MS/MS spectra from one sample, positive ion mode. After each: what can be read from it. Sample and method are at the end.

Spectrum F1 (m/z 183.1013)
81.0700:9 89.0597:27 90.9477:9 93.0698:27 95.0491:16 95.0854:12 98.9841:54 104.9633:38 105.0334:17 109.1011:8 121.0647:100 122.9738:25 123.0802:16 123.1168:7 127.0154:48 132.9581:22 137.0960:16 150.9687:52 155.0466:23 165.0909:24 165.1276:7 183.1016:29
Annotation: Likely formula C10H14O3 ([M+H]+, ion C10H15O3+). Retention 1659 s.

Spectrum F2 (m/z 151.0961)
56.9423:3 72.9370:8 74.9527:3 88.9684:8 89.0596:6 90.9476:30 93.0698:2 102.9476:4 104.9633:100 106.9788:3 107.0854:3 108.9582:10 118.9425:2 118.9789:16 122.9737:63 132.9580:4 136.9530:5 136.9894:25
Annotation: Likely formula C6H14O4 ([M+H]+, ion C6H15O4+). Much of the strong signal is not assigned to this ion. Retention 1659 s.

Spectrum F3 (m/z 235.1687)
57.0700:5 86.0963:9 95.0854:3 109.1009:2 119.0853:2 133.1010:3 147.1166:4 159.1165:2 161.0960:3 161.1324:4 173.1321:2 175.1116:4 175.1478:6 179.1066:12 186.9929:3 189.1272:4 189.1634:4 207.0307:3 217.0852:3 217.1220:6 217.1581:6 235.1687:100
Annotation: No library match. Formula: undetermined. Precursor loses H2O to 217.1581, CH2O2 to 189.1634, C4H8 to 179.1066, C2H4O2 to 175.1478. Fragments with one fitting formula: 173.1321 C13H17+, 161.1324 C12H17+, 159.1165 C12H15+, 147.1166 C11H15+, 133.1010 C10H13+, 119.0853 C9H11+, 109.1009 C8H13+, 95.0854 C7H11+, 86.0963 C5H12N+, 57.0700 C4H9+. Retention 1659 s.

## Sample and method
Mass spectrometer: Q Exactive HF
This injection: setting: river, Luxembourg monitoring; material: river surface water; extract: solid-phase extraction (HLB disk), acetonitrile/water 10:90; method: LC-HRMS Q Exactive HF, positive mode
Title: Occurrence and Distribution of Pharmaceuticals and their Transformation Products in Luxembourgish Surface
